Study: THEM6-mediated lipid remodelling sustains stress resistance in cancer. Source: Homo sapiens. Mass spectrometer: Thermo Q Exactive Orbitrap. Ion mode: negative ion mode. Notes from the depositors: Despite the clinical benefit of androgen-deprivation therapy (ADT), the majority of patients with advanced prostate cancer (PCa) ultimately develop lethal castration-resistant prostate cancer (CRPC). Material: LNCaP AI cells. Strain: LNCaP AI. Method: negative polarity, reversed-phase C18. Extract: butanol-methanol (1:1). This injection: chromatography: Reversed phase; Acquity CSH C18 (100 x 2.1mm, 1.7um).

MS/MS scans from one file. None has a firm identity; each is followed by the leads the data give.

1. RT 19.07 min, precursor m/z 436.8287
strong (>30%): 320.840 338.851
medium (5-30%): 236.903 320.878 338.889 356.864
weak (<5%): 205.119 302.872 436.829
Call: Reads as inorganic or metal-containing ion. (p = 0.80)

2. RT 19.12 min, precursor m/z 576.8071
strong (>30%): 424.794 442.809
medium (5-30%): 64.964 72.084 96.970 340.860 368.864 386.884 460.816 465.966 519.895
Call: Reads as inorganic or metal-containing ion. (p = 0.80)

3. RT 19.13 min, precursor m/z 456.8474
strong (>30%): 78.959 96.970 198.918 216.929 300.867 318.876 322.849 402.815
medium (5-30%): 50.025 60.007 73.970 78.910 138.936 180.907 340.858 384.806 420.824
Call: Reads as inorganic or metal-containing ion. (p = 0.80)

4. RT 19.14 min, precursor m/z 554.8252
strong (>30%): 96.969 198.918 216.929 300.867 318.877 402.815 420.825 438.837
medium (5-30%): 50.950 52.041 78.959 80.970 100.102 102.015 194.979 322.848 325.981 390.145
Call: Reads as inorganic or metal-containing ion. (p = 0.80)

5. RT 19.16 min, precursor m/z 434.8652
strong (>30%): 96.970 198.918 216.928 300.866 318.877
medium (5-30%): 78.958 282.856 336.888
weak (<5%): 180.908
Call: Reads as inorganic or metal-containing ion. (p = 0.80)

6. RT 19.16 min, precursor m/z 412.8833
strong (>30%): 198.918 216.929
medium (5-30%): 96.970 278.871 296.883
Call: Reads as inorganic or metal-containing ion. (p = 0.80)

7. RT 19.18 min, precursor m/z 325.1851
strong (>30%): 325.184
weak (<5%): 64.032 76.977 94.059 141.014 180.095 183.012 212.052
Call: Ion formula probably C18H29O3S-.

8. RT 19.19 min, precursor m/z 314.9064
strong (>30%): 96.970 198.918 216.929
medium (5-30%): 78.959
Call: Reads as inorganic or metal-containing ion. (p = 0.80)

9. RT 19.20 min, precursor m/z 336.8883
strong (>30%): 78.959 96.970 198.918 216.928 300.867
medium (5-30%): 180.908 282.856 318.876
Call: Reads as inorganic or metal-containing ion. (p = 0.80)

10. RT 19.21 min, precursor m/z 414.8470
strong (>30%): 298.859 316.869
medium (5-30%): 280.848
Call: Reads as inorganic or metal-containing ion. (p = 0.80)

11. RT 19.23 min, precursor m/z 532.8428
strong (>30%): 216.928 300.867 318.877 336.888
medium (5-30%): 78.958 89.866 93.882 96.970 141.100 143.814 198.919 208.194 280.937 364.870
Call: Reads as inorganic or metal-containing ion. (p = 0.80)

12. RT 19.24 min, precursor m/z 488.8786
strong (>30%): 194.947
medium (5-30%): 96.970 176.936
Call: Reads as inorganic or metal-containing ion. (p = 0.80)

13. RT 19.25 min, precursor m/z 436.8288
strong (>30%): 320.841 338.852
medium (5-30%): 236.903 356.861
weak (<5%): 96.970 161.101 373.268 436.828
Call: Reads as inorganic or metal-containing ion. (p = 0.80)

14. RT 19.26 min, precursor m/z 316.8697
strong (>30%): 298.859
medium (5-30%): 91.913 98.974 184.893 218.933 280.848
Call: Reads as inorganic or metal-containing ion. A better scan would help confirm this. (p = 0.78)

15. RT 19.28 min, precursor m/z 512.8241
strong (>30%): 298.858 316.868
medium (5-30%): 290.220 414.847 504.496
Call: Reads as inorganic or metal-containing ion. (p = 0.80)

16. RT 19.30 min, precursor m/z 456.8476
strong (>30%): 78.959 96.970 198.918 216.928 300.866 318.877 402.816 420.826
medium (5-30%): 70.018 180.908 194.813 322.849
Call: Reads as inorganic or metal-containing ion. (p = 0.80)

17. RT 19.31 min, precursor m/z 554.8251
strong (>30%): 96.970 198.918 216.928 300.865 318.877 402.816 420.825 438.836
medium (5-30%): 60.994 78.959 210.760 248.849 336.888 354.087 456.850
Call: Reads as inorganic or metal-containing ion. (p = 0.80)

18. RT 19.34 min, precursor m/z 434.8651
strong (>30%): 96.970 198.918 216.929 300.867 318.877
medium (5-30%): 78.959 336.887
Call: Reads as inorganic or metal-containing ion. (p = 0.80)

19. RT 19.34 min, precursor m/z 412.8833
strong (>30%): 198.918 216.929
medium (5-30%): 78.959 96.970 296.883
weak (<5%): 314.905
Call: Reads as inorganic or metal-containing ion. (p = 0.80)

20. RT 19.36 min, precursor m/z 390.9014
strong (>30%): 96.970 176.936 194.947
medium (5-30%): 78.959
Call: Reads as inorganic or metal-containing ion. (p = 0.80)

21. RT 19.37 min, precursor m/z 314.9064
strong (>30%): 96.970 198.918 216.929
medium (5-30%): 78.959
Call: Reads as inorganic or metal-containing ion. (p = 0.80)

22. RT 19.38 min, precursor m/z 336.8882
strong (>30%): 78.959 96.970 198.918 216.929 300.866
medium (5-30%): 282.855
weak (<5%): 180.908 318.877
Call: Reads as inorganic or metal-containing ion. (p = 0.80)

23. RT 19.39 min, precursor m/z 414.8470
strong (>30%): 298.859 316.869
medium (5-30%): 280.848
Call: Reads as inorganic or metal-containing ion. (p = 0.80)

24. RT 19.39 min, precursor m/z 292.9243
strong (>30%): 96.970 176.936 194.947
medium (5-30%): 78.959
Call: Reads as inorganic or metal-containing ion. (p = 0.80)

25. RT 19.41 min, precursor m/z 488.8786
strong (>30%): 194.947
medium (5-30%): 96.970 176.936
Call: Reads as inorganic or metal-containing ion. (p = 0.80)
